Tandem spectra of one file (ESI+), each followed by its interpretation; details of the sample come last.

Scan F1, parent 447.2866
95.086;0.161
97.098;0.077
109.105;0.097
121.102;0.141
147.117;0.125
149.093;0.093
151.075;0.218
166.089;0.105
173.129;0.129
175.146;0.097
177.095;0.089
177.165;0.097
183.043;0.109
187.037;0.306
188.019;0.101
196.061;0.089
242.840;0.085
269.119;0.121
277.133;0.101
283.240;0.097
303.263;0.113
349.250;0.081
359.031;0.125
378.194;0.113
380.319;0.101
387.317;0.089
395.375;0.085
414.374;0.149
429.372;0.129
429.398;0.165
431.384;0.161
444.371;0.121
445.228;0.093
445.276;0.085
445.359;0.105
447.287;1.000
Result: Small ions: 151.075 C9H11O2+, 95.086 C7H11+. No formula scored well. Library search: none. It comes off at 11.5 min.

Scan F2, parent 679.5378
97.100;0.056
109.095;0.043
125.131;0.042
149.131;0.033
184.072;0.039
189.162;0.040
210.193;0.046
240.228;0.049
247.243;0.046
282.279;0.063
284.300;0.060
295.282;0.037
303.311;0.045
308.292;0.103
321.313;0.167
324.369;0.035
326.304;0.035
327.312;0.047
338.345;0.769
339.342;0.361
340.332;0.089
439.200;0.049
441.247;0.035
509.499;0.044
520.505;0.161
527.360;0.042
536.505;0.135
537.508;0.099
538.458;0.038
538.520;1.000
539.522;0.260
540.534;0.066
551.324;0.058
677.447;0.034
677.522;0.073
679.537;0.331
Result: Fragments: 540.534 C34H70NO3+, 520.505 C34H66NO2+, 321.313 C22H41O+, 125.131 C9H17+, 97.100 C7H13+. Likely the lipid PE-Cer 34:0;O3 (C36H75N2O7P, [M+H]+). It comes off at 11.5 min.

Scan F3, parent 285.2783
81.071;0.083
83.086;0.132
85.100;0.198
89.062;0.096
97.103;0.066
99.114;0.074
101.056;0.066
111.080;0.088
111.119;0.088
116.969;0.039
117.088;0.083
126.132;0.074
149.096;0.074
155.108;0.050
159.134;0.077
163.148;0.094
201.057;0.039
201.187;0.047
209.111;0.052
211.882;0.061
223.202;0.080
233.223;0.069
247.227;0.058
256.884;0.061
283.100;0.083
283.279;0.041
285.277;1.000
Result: Peaks explained: 111.080 C7H11O+, 85.100 C6H13+. Ion C18H37O2+, likely [M+H]+ of C18H36O2; structure open. It comes off at 11.3 min.

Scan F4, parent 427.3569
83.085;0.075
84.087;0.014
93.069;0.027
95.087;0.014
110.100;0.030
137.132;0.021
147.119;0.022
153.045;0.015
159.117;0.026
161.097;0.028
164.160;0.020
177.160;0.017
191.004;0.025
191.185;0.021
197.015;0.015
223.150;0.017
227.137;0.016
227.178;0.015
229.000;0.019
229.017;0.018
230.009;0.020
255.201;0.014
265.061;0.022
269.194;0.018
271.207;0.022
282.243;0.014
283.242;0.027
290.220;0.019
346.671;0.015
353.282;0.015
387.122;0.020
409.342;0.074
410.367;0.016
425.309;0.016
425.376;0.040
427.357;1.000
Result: Peaks explained: 159.117 C12H15+, 93.069 C7H9+, 83.085 C6H11+. Ion formula probably C29H47O2+. It comes off at 11.6 min.

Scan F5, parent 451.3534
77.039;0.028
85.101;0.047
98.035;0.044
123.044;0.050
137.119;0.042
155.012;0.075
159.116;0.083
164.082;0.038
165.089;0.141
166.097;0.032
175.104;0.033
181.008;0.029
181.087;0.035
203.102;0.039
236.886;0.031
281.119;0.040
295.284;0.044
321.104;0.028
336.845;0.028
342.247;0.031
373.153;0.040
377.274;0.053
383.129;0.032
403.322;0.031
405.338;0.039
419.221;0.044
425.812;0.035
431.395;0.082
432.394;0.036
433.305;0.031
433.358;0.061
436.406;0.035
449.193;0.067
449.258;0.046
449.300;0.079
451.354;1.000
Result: The ion is C29H48NaO2+. Another ion of the same compound would help confirm this. It comes off at 11.3 min.

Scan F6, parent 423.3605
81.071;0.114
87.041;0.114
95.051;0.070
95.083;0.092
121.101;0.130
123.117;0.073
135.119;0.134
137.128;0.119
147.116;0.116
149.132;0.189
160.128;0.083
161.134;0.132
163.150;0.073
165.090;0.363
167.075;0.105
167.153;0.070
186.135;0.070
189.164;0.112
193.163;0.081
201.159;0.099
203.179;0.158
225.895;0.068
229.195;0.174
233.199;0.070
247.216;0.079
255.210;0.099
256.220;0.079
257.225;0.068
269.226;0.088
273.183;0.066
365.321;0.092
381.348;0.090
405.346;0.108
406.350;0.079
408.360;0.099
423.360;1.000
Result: Losses from the precursor: C2H2O to 381.348. The ion is C30H47O+. A better scan would help confirm this. It comes off at 11.5 min.

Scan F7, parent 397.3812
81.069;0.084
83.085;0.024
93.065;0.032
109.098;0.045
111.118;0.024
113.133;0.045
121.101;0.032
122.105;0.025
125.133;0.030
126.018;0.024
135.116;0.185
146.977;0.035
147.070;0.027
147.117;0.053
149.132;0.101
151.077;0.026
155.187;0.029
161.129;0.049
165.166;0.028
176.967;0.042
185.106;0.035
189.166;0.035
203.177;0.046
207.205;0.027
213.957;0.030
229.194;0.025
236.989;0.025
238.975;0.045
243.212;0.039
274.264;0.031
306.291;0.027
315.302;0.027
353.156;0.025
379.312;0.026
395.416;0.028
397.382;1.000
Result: Peaks explained: 149.132 C11H17+, 135.116 C10H15+, 121.101 C9H13+, 81.069 C6H9+. Ion formula probably C29H49+. It comes off at 11.3 min.

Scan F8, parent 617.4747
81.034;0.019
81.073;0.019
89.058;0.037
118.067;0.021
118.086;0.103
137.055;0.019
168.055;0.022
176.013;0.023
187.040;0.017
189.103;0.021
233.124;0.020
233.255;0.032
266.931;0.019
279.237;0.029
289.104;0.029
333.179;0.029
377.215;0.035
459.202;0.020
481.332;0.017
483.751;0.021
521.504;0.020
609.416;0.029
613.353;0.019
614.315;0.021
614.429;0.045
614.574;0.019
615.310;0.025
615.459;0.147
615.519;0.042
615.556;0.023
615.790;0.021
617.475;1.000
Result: Ion formula probably C36H66NaO6+. Another ion of the same compound would help confirm this. It comes off at 11.3 min.

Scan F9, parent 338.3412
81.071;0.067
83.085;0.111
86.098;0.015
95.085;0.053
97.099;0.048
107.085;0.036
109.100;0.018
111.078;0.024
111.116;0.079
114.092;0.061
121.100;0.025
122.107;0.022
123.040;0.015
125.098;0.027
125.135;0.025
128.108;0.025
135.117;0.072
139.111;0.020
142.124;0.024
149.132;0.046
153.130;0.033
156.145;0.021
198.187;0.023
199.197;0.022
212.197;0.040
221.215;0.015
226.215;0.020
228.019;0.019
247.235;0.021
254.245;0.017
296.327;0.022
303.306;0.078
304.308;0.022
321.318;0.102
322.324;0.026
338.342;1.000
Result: Fragments: 135.117 C10H15+, 111.116 C8H15+, 95.085 C7H11+, 83.085 C6H11+. Likely the lipid FA 22:1 amide (C22H43NO, [M+H]+). It comes off at 11.5 min.

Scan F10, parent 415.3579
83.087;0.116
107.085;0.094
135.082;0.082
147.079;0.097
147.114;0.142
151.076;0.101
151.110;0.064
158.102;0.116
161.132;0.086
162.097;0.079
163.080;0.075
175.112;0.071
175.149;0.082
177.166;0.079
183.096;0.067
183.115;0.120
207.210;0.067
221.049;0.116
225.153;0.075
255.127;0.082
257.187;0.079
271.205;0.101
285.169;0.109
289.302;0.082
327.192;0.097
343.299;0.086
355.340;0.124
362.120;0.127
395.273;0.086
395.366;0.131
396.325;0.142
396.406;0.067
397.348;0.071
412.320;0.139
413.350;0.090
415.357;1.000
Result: Ion formula probably C28H47O2+. A better scan would help confirm this. It comes off at 11.4 min.

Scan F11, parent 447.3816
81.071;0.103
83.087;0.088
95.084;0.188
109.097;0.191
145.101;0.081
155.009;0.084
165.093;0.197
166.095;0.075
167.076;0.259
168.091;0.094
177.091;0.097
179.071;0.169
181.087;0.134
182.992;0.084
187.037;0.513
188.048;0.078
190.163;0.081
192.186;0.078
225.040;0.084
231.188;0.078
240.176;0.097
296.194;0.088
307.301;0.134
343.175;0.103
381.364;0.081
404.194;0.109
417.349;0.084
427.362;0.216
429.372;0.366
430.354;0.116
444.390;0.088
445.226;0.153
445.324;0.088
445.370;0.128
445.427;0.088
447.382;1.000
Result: Ion C29H51O3+, likely [M+H]+ of C29H50O3; structure open. It comes off at 11.5 min.

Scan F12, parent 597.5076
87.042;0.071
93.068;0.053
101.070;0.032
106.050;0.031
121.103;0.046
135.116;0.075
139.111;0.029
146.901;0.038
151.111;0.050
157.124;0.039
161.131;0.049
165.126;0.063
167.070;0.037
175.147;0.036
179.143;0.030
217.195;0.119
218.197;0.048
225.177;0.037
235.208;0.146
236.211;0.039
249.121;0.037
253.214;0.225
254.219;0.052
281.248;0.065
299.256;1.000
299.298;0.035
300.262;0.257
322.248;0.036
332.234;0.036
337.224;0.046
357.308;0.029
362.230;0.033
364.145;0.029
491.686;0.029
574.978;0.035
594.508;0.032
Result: Ion formula probably C36H69O6+. Another ion of the same compound would help confirm this. It comes off at 11.6 min.

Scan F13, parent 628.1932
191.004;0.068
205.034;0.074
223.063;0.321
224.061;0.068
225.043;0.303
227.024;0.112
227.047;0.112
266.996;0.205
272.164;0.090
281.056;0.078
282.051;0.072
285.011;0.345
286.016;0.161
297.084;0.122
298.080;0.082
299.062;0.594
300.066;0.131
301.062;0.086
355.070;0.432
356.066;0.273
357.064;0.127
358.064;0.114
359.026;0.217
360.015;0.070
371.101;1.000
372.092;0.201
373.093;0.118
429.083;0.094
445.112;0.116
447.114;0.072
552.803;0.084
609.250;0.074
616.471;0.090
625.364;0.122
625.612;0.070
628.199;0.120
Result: Reads as siloxane background ion. A better scan would help confirm this. It comes off at 11.4 min.

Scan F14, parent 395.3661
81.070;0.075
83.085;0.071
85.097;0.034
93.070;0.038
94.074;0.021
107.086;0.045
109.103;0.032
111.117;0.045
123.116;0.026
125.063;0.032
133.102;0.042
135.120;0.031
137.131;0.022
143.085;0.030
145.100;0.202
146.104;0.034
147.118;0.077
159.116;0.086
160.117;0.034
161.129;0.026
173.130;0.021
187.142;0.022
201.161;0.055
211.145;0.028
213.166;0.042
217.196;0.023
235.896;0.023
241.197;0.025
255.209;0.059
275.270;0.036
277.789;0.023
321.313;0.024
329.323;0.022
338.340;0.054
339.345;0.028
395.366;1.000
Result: Main product ions: 255.209 C19H27+, 159.116 C12H15+, 145.100 C11H13+, 111.117 C8H15+, 83.085 C6H11+, 81.070 C6H9+. The ion is C29H47+. It comes off at 11.5 min.

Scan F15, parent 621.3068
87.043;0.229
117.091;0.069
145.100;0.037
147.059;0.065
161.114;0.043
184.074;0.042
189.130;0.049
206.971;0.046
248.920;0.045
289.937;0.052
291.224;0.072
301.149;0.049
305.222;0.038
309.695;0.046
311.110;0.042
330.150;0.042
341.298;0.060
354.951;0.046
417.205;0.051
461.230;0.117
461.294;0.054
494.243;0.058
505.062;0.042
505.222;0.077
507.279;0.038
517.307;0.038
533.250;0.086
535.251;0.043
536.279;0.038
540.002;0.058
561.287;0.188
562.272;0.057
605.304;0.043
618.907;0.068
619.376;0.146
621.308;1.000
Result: Small ions: 145.100 C11H13+, 87.043 C4H7O2+. No formula scored well. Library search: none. It comes off at 11.5 min.

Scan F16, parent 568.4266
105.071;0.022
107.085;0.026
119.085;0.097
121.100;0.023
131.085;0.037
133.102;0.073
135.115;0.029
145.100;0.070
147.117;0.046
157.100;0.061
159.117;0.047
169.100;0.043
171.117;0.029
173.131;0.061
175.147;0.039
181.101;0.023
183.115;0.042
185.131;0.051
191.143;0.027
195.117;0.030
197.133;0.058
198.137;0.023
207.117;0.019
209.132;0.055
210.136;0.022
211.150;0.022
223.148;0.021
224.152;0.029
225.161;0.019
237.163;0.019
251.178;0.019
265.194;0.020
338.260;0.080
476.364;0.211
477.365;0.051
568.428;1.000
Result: Small ions: 173.131 C13H17+, 169.100 C13H13+, 147.117 C11H15+, 145.100 C11H13+, 119.085 C9H11+. No formula scored well. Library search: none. It comes off at 11.5 min.

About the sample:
Sample origin: Mus musculus
Instrument: maXis
Study: CalTech murine model autism study
Keywords: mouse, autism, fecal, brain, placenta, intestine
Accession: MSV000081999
